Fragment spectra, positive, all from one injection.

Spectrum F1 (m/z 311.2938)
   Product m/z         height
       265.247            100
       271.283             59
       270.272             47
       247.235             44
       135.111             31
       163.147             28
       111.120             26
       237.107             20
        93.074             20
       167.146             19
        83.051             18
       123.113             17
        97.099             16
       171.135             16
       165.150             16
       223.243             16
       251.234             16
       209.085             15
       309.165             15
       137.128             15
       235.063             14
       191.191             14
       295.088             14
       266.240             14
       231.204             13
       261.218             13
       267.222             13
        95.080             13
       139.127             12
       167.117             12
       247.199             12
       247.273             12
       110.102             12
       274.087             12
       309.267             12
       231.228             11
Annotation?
Formula: undetermined. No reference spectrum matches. RT 7.7 min.

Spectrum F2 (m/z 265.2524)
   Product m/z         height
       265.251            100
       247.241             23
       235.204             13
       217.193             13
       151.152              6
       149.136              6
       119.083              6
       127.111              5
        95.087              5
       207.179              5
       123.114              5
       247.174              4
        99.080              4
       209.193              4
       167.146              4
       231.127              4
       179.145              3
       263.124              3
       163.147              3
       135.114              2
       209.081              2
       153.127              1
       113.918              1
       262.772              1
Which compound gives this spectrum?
Ion C18H33O+, likely [M+H]+ of C18H32O; structure open. Confidence 0.82. RT 7.8 min.
Peak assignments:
- m/z 265.251 C18H33O+ (precursor)
- m/z 247.241 C18H31+
- m/z 235.204 C16H27O+
- m/z 217.193 C16H25+
- m/z 163.147 C12H19+
- m/z 153.127 C10H17O+
- m/z 127.111 C8H15O+
- m/z 99.080 C6H11O+

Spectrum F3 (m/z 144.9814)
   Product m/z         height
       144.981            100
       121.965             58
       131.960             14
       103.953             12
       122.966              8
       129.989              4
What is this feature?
Likely inorganic or metal-containing ion. Confidence 0.80. RT 7.8 min.

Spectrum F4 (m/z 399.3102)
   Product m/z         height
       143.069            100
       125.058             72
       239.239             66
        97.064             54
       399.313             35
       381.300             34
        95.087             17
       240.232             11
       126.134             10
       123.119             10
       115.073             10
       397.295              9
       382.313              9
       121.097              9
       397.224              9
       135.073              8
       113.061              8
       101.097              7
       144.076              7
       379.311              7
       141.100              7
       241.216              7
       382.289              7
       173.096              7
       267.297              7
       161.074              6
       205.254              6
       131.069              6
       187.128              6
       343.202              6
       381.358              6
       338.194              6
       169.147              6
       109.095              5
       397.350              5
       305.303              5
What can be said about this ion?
Ion formula probably C23H43O5+. This scan alone may not settle the call. Confidence 0.87. RT 7.8 min.
Peak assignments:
- m/z 399.313 C23H43O5+ (precursor)
- m/z 381.300 C23H41O4+
- m/z 241.216 C15H29O2+
- m/z 173.096 C12H13O+
- m/z 143.069 C7H11O3+
- m/z 131.069 C6H11O3+
- m/z 125.058 C7H9O2+
- m/z 101.097 C6H13O+
- m/z 97.064 C6H9O+

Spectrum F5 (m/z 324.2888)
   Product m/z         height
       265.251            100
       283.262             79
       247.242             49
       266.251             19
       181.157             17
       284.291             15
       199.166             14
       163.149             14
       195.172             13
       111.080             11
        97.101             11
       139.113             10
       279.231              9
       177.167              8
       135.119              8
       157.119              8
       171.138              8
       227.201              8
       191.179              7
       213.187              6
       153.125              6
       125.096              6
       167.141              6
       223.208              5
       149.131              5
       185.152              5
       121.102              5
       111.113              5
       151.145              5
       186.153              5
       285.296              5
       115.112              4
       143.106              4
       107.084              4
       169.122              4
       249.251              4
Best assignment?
Ion formula probably C20H38NO2+. Confidence 0.64. RT 7.8 min.
Peak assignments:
- m/z 283.262 C18H35O2+
- m/z 279.231 C18H31O2+
- m/z 265.251 C18H33O+
- m/z 247.242 C18H31+
- m/z 227.201 C14H27O2+
- m/z 191.179 C14H23+
- m/z 185.152 C11H21O2+
- m/z 181.157 C12H21O+
- m/z 171.138 C10H19O2+
- m/z 169.122 C10H17O2+
- m/z 167.141 C11H19O+
- m/z 163.149 C12H19+
- m/z 153.125 C10H17O+
- m/z 149.131 C11H17+
- m/z 143.106 C8H15O2+
- m/z 125.096 C8H13O+
- m/z 115.112 C7H15O+
- m/z 111.080 C7H11O+
- m/z 107.084 C8H11+
- m/z 97.101 C7H13+

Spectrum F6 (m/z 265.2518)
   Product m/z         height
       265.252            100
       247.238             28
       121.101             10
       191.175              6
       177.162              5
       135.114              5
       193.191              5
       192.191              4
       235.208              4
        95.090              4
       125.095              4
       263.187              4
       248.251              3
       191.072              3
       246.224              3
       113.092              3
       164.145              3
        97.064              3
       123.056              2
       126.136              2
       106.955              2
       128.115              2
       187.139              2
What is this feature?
Ion C18H33O+, likely [M+H]+ of C18H32O; structure open. RT 7.8 min.

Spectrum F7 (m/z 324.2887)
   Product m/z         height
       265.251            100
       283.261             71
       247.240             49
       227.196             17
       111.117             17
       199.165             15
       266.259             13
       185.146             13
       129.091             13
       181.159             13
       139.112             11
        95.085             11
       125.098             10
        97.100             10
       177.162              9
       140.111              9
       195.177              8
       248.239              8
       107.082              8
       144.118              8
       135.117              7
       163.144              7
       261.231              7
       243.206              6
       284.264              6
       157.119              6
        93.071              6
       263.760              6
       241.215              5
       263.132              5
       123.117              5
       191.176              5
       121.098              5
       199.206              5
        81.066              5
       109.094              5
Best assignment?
Ion formula probably C20H38NO2+. Confidence 0.64. RT 7.8 min.
Peak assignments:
- m/z 283.261 C18H35O2+
- m/z 265.251 C18H33O+
- m/z 247.240 C18H31+
- m/z 241.215 C15H29O2+
- m/z 199.206 C13H27O+
- m/z 181.159 C12H21O+
- m/z 177.162 C13H21+
- m/z 139.112 C9H15O+
- m/z 135.117 C10H15+
- m/z 129.091 C7H13O2+
- m/z 123.117 C9H15+
- m/z 111.117 C8H15+
- m/z 97.100 C7H13+
- m/z 95.085 C7H11+

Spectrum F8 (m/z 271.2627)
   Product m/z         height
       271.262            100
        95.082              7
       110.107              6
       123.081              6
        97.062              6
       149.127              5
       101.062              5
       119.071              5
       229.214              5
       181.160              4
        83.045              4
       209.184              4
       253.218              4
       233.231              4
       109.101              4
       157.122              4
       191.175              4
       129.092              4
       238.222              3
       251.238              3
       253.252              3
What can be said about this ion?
Ion C17H35O2+, likely [M+H]+ of C17H34O2; structure open. RT 7.8 min.

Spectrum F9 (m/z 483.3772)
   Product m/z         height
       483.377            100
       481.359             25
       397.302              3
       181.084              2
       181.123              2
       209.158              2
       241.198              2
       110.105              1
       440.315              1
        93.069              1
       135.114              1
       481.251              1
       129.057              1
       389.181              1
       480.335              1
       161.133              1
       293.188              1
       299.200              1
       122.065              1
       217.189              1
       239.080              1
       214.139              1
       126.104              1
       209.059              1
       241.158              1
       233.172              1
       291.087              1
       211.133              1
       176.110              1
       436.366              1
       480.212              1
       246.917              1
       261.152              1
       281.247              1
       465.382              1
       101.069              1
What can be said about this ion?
Ion formula probably C30H52NaO3+. This scan alone may not settle the call. RT 7.9 min.

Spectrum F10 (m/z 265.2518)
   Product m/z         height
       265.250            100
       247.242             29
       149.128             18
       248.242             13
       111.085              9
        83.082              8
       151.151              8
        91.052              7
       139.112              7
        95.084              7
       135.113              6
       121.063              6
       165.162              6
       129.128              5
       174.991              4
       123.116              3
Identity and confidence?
The ion is C18H33O+. RT 7.9 min.

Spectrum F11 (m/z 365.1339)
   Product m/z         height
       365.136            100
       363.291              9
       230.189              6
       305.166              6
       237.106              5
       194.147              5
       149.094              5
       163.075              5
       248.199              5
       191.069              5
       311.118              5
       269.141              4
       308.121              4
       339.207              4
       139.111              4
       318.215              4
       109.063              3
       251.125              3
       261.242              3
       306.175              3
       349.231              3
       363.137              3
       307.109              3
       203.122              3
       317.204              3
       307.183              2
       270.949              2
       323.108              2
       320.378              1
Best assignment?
Ion formula probably C20H22NaO5+. This scan alone may not settle the call. RT 7.9 min.

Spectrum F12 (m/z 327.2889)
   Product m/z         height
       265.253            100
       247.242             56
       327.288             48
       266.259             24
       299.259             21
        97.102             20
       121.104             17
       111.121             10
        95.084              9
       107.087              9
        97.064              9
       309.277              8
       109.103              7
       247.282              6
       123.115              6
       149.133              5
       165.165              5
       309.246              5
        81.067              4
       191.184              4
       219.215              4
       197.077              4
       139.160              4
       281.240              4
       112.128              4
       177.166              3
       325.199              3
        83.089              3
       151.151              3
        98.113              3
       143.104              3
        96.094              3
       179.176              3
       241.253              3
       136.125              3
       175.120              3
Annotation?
A weak lead: FA 18:1 ester of ethylene glycol, C20H38O3, [M+H]+. Confidence 0.55. RT 7.9 min.
Peak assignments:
- m/z 327.288 C20H39O3+ (precursor)
- m/z 309.277 C20H37O2+
- m/z 299.259 C18H35O3+
- m/z 265.253 C18H33O+
- m/z 247.242 C18H31+
- m/z 149.133 C11H17+
- m/z 123.115 C9H15+
- m/z 97.064 C6H9O+
- m/z 95.084 C7H11+

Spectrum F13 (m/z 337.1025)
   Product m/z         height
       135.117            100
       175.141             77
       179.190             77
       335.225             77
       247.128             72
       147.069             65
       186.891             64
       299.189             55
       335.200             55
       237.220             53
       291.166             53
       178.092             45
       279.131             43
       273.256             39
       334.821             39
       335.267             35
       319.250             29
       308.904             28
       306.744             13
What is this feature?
Ion formula probably C18H18NaO5+. This scan alone may not settle the call. RT 7.9 min.

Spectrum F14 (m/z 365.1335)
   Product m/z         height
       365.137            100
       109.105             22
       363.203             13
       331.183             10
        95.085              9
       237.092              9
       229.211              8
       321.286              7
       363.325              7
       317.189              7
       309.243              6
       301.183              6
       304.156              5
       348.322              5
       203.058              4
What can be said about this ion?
Ion formula probably C20H22NaO5+. This scan alone may not settle the call. RT 7.9 min.

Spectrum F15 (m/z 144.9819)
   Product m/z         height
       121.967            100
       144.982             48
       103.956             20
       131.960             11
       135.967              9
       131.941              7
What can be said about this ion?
Ion formula probably C5H2N2NaS+. This scan alone may not settle the call. Some main peaks are unassigned, so the spectrum may be mixed. RT 8.1 min.

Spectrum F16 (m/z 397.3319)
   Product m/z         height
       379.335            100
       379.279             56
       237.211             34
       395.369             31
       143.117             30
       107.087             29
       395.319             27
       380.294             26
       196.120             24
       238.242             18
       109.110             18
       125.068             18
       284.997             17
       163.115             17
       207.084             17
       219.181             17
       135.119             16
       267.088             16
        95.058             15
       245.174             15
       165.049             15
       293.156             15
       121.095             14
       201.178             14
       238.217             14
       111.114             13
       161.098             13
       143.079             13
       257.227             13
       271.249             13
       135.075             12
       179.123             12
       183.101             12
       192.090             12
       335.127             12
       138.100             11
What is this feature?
Ion formula probably C24H45O4+. This scan alone may not settle the call. RT 8.1 min.

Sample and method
Sample origin: Homo sapiens
MS platform: maXis
Preparation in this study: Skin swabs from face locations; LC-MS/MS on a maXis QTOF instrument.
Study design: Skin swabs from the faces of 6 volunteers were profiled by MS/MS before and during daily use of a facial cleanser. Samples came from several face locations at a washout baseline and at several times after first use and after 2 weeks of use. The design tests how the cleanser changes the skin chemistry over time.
This injection: treatment: no cleanser (washout, water only); time: end of washout, week 4; material: facial skin swab
Title: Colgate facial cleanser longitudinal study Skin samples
